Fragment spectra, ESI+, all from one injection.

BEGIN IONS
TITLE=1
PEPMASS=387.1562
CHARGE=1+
81.0698 1
93.0697 1
107.0851 1
111.0800 1
119.0846 2
131.0851 1
133.1009 1
135.0802 2 C9H11O+
145.1011 1
159.1173 1
161.0959 1
163.0751 1
171.1171 1
173.0958 1
175.1113 1
187.1110 1
215.0398 4 C12H9NOS+•
248.0201 6 C12H10NOS2+
275.0308 23 C13H11N2OS2+
295.1322 1
323.1981 1
331.0937 34 C17H19N2OS2+ (C4H8 lost)
341.1741 1
343.1879 1
355.1529 1
369.1654 2
369.2042 2
387.1541 100 precursor
END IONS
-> Tentative composition C21H27N2OS2+. (p = 0.54). Observed at 497 s.

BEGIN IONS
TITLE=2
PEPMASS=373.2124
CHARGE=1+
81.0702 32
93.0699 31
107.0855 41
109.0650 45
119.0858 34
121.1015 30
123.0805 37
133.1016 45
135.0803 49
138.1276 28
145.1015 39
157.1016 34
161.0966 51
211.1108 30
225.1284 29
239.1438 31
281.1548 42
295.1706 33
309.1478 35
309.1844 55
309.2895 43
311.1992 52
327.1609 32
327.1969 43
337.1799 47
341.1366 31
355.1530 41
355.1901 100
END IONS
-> Small ions: 157.1016 C12H13+, 145.1015 C11H13+, 138.1276 C9H16N+, 135.0803 C9H11O+, 133.1016 C10H13+, 123.0805 C8H11O+, 121.1015 C9H13+, 119.0858 C9H11+, 109.0650 C7H9O+, 107.0855 C8H11+, 93.0699 C7H9+, 81.0702 C6H9+. Formula: undetermined. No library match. Observed at 481 s.

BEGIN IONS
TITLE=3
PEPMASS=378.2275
95.0855 21 C7H11+
107.0856 19 C8H11+
119.0855 19 C9H11+
135.0801 21 C9H11O+
145.1011 20 C11H13+
159.1168 18 C12H15+
171.1171 21 C13H15+
211.1483 23 C16H19+
251.1428 21 C18H19O+
255.1380 30
269.1533 25 C18H21O2+
283.1325 26 C18H19O3+ (C3H13NO2 lost)
283.1691 30 C19H23O2+ (C2H9NO3 lost)
297.1483 44 C19H21O3+ (C2H11NO2 lost)
297.1855 38 C20H25O2+ (CH7NO3 lost)
301.1435 27 C18H21O4+ (C3H11NO lost)
301.1807 24 C19H25O3+ (C2H7NO2 lost)
315.1593 61 C19H23O4+ (C2H9NO lost)
315.1956 46 C20H27O3+ (CH5NO2 lost)
325.1798 41 C21H25O3+ (2 H2O + NH3 lost)
329.1382 18
329.1748 34 C20H25O4+ (CH7NO lost)
333.1695 27 C19H25O5+ (C2H7N lost)
343.1534 72
343.1908 83 C21H27O4+ (H2O + NH3 lost)
360.1877 27
361.1640 100
361.2027 68 C21H29O5+ (NH3 lost)
END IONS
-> C21H32NO5+; most likely C21H28O5 as [M+NH4]+. No structure assigned. (p = 0.90). Observed at 497 s.

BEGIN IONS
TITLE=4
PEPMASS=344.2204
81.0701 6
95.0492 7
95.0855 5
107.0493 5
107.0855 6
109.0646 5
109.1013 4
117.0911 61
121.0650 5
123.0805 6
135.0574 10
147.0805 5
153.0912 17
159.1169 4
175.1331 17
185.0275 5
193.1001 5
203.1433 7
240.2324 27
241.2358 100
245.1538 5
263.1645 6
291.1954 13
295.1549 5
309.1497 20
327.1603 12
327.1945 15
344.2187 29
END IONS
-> Mass differences fit NH3 to 327.1945. Small ions: 153.0912 C9H13O2+, 123.0805 C8H11O+, 121.0650 C8H9O+, 117.0911 C6H13O2+, 107.0855 C8H11+, 107.0493 C7H7O+, 95.0492 C6H7O+, 81.0701 C6H9+. Formula: undetermined. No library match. Observed at 500 s.

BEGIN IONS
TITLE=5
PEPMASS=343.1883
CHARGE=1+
83.0857 47 C6H11+
89.0599 12 C4H9O2+
98.9842 94 H4O4P+
101.0962 39 C6H13O+
124.9999 34 C2H6O4P+
143.0105 83 C2H8O5P+
145.1223 3
169.0260 6 C4H10O5P+
187.0368 9 C4H12O6P+
199.0731 29 C6H16O5P+
225.0892 3
240.2324 6
243.0994 100 C8H20O6P+
299.1621 5 C12H28O6P+ (C2H4O lost)
325.1439 3
343.1890 23 precursor
END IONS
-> Tentatively bis(2-butoxyethyl) 2-hydroxyethyl phosphate, CCCCOCCOP(=O)(OCCO)OCCOCCCC (C14H31O7P, [M+H]+). Likely class: Organic phosphoric acids and derivatives. (p = 0.63). Observed at 483 s.
Possible structures for C14H31O7P [M+H]+ (probability): 0.63 bis(2-butoxyethyl) 2-hydroxyethyl phosphate, CCCCOCCOP(=O)(OCCO)OCCOCCCC; 0.05 CCCCOCCOCCOP(=O)(O)OCCOCCCC (in silico); 0.32 other

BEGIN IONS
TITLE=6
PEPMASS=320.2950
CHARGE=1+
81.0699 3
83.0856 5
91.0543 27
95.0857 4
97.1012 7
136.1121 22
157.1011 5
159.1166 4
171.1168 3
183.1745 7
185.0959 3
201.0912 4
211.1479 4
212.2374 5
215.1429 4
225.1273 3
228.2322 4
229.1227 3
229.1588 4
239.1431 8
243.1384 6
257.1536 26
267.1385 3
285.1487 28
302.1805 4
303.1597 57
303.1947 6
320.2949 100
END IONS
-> Small ions: 136.1121 C9H14N+, 97.1012 C7H13+, 95.0857 C7H11+, 91.0543 C7H7+, 83.0856 C6H11+, 81.0699 C6H9+. Possible markers: 91.0543 (benzyl or tropylium). Formula: undetermined. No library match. Observed at 498 s.

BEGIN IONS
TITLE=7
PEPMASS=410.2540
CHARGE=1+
87.0440 19 C4H7O2+
95.0856 22 C7H11+
107.0855 22 C8H11+
161.0963 21 C11H13O+
203.1063 22 C13H15O2+
269.1544 23
273.1487 23
283.1687 25 C19H23O2+
287.1650 28
297.1486 30 C19H21O3+
301.1431 20
301.1797 21 C19H25O3+
311.1641 32 C20H23O3+ (C2H13NO3 lost)
311.2014 19 C21H27O2+ (CH9NO4 lost)
315.1595 40 C19H23O4+ (C3H13NO2 lost)
329.1748 71 C20H25O4+ (C2H11NO2 lost)
329.2112 20 C21H29O3+ (CH7NO3 lost)
333.1699 46 C19H25O5+ (C3H11NO lost)
339.1962 21 C22H27O3+ (H9NO3 lost)
347.1856 82 C20H27O5+ (C2H9NO lost)
347.2229 20 C21H31O4+ (CH5NO2 lost)
357.1688 55
357.2050 32
361.1644 39
375.1790 91
375.2232 50
393.1911 100
410.2567 20 precursor
END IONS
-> C22H36NO6+; most likely C22H32O6 as [M+NH4]+. No structure assigned. (p = 0.94). Observed at 478 s.

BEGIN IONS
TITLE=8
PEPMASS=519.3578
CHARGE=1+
95.0495 3
109.0648 2
121.1013 2
133.1013 2
145.1011 2
191.1064 2
203.1071 2
214.1590 14 C15H20N+
215.1666 2
228.1754 2
229.1828 10 C16H23N+•
256.2060 6 C18H26N+
324.2692 3
475.3686 100 C32H47N2O+ (CO2 lost)
501.2451 3
519.3585 56 precursor
END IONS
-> C33H47N2O3+; most likely C33H46N2O3 as [M+H]+. No structure assigned. (p = 0.70). Observed at 492 s.

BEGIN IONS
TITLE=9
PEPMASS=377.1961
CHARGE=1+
95.0855 15 C7H11+
107.0856 18 C8H11+
109.0651 16 C7H9O+
119.0856 17 C9H11+
121.0651 14 C8H9O+
121.1010 19 C9H13+
123.0805 18 C8H11O+
133.1013 19 C10H13+
135.0801 17 C9H11O+
137.0961 14 C9H13O+
145.1013 21 C11H13+
159.1168 16 C12H15+
161.0960 18 C11H13O+
169.1008 14 C13H13+
171.1170 17 C13H15+
173.0969 16 C12H13O+
173.1329 14 C13H17+
201.1273 15 C14H17O+
225.1626 14
299.1646 32 C19H23O3+ (C2H6O3 lost)
313.1816 32
327.1582 14 C20H23O4+ (CH6O2 lost)
341.1752 47 C21H25O4+ (2 H2O lost)
342.1769 21
345.1698 21 C20H25O5+ (CH4O lost)
359.1858 50 C21H27O5+ (H2O lost)
360.1869 19
377.1947 100 precursor
END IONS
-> C21H29O6+; most likely C21H28O6 as [M+H]+. No structure assigned. Likely class: Prenol lipids. (p = 0.85). Observed at 498 s.

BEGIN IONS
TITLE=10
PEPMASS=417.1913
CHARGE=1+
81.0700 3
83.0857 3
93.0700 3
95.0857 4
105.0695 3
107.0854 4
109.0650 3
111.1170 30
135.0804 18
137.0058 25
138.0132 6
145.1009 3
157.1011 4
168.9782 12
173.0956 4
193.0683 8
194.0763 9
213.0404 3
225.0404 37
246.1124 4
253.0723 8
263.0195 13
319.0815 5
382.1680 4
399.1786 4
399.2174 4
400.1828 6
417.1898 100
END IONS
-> Small ions: 157.1011 C12H13+, 145.1009 C11H13+, 135.0804 C9H11O+, 111.1170 C8H15+, 109.0650 C7H9O+, 107.0854 C8H11+, 105.0695 C8H9+, 95.0857 C7H11+, 93.0700 C7H9+, 83.0857 C6H11+, 81.0700 C6H9+. Formula: undetermined. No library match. Observed at 479 s.

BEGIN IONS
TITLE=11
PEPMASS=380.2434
107.0856 15 C8H11+
109.0650 15 C7H9O+
119.0854 19 C9H11+
121.1013 14 C9H13+
133.1014 18 C10H13+
157.1013 15 C12H13+
159.1174 19 C12H15+
175.1485 16 C13H19+
208.1336 57 C12H18NO2+
239.1434 16
257.1542 21
271.1693 76 C18H23O2+
281.1540 19 C19H21O2+ (C2H13NO3 lost)
285.1489 34 C18H21O3+ (C3H13NO2 lost)
289.1436 15
299.1640 72 C19H23O3+ (C2H11NO2 lost)
299.2000 17 C20H27O2+ (CH7NO3 lost)
303.1589 28 C18H23O4+ (C3H11NO lost)
317.1750 83 C19H25O4+ (C2H9NO lost)
327.1591 38
327.1953 22 C21H27O3+ (2 H2O + NH3 lost)
331.1545 23
335.1864 14 C19H27O5+ (C2H7N lost)
345.1697 94
345.2068 31 C21H29O4+ (H2O + NH3 lost)
363.1425 15
363.1803 100
363.2180 18 C21H31O5+ (NH3 lost)
END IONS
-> The ion is C21H34NO5+. (p = 0.97). Observed at 498 s.

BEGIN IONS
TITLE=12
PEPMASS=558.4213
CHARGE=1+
97.0648 2
99.0805 4
101.0962 4
115.0754 11 C6H11O2+
117.0910 100 C6H13O2+
175.1330 43 C9H19O3+
233.1749 15 C12H25O4+
251.1855 2
291.2166 4
541.3951 4
END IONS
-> Tentatively PPG (9), CC(O)COC(C)COC(C)COC(C)COC(C)COC(C)COC(C)COC(C)COC(C)CO (C27H56O10, [M+NH4]+). Likely class: Organooxygen compounds. (p = 0.67). Observed at 494 s.
Possible structures for C27H56O10 [M+NH4]+ (probability): 0.67 PPG (9), CC(O)COC(C)COC(C)COC(C)COC(C)COC(C)COC(C)COC(C)COC(C)CO; 0.33 other

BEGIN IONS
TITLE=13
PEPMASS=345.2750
93.0698 3
95.0856 4 C7H11+
107.0855 3
111.0806 4
119.0855 5 C9H11+
121.1013 3
135.0805 25 C9H11O+
145.1011 4 C11H13+
157.1013 5 C12H13+
161.0961 4 C11H13O+
165.0909 4 C10H13O2+
171.1166 4 C13H15+
173.0966 6 C12H13O+
177.0913 4
197.1336 3
208.1050 4
211.1118 4
226.2167 100 C14H28NO+
234.1126 11
239.1426 3
243.1382 3
267.1385 4
285.1486 6
299.1654 7
309.1483 4
309.1866 3
327.1586 17
327.1973 5
END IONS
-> C18H37N2O4+; most likely C18H36N2O4 as [M+H]+. No structure assigned. (p = 0.75). Observed at 486 s.
Possible structures for C18H36N2O4 [M+H]+ (probability): 0.35 CCCCCCCCCCCC(=O)NCCN(CCO)CC(=O)O; 0.65 other

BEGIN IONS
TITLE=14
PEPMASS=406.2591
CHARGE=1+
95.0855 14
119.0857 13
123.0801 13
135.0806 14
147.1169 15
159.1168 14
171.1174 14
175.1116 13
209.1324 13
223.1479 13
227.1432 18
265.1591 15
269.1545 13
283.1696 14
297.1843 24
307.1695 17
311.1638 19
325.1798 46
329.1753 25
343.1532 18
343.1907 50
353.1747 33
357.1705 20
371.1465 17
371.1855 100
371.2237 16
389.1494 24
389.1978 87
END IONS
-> Small ions: 171.1174 C13H15+, 159.1168 C12H15+, 147.1169 C11H15+, 135.0806 C9H11O+, 123.0801 C8H11O+, 119.0857 C9H11+, 95.0855 C7H11+. Formula: undetermined. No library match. Observed at 484 s.

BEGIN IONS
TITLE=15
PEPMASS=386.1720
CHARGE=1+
95.0856 1
105.0698 1
107.0854 1
109.1014 1
121.1008 1
123.0805 1
124.0757 1
135.0805 1
149.0960 1
214.0553 4 C12H10N2S+•
230.0101 2 C12H8NS2+
231.1367 1
246.0288 4 C12H10N2S2+•
247.0359 7 C12H11N2S2+
269.1537 1
273.1471 1
274.0470 20 C13H12N3S2+
287.1640 1
291.1619 1
305.2107 1
315.1586 1
330.1096 30 C17H20N3S2+ (C4H8 lost)
333.2054 1
337.1647 1
351.1375 1
351.1789 1
369.1804 1
386.1718 100 precursor
END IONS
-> Tentative composition C21H28N3S2+. (p = 0.59). Observed at 493 s.

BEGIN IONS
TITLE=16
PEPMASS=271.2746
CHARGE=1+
183.1745 2
240.2323 100 C15H30NO+ (CH5N lost)
254.2480 14 C16H32NO+ (NH3 lost)
271.2746 37 precursor
END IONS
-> [M+H]+ of C16H34N2O; a weak lead is N-[3-(methylamino)propyl]dodecanamide, CCCCCCCCCCCC(=O)NCCCNC or something close to it. (p = 0.67). Observed at 482 s.
Possible structures for C16H34N2O [M+H]+ (probability): 0.67 N-[3-(methylamino)propyl]dodecanamide, CCCCCCCCCCCC(=O)NCCCNC; 0.33 other

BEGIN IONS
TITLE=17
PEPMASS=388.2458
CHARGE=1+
81.0700 8 C6H9+
83.0857 18 C6H11+
89.0598 9 C4H9O2+
95.0493 6 C6H7O+
98.9842 22 H4O4P+
101.0964 19 C6H13O+
109.0648 7 C7H9O+
109.1013 5 C8H13+
113.0598 8 C6H9O2+
119.0856 5 C9H11+
121.1015 9 C9H13+
124.9999 14 C2H6O4P+
135.0805 10 C9H11O+
135.1168 5 C10H15+
143.0104 36 C2H8O5P+
161.0965 6 C11H13O+
199.0732 21 C6H16O5P+
243.0995 100 C8H20O6P+
243.1379 5
307.1694 8
325.1439 7
325.1803 8
343.1888 71 C14H32O7P+ (C2H7N lost)
353.1388 7
353.1773 15
353.2124 5
370.2053 5
371.1888 19
END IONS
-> C16H39NO7P+; most likely C16H35O7P as [M+NH4]+. No structure assigned. (p = 0.77). Observed at 484 s.

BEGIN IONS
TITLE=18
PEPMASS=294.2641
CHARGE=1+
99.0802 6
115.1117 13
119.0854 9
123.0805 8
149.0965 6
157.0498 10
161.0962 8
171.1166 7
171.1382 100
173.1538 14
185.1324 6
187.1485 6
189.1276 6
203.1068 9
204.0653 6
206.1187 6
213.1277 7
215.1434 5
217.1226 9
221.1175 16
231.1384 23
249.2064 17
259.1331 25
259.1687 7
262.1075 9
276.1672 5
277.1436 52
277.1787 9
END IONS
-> Mass differences fit C2H7N to 249.2064. Formula: undetermined. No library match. Observed at 480 s.

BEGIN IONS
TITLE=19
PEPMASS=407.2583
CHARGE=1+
93.0701 12 C7H9+
95.0491 14 C6H7O+
105.0704 10 C8H9+
107.0856 11 C8H11+
109.0647 10 C7H9O+
119.0854 11 C9H11+
121.0650 8 C8H9O+
121.1011 10 C9H13+
133.1013 9 C10H13+
135.0806 10 C9H11O+
143.0856 11 C11H11+
145.1012 19 C11H13+
147.0805 8 C10H11O+
151.0753 10 C9H11O2+
157.1014 16 C12H13+
159.1168 12 C12H15+
165.0912 13 C10H13O2+
169.1012 8 C13H13+
171.1171 12 C13H15+
187.1117 8 C13H15O+
199.1118 14 C14H15O+
221.1540 9 C14H21O2+
229.1226 9 C15H17O2+
344.1931 10
372.1896 12
389.1947 8
390.1978 11
407.2586 100 precursor
END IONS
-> Tentative composition C27H35O3+. (p = 0.84). Observed at 492 s.

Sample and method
Source given for the study: Ocean Environmental Samples
Instrument: Q Exactive
Run details: method: Q Exactive
Data set: 220420 EcoHABMBARI0421 EnvMetabOrbi
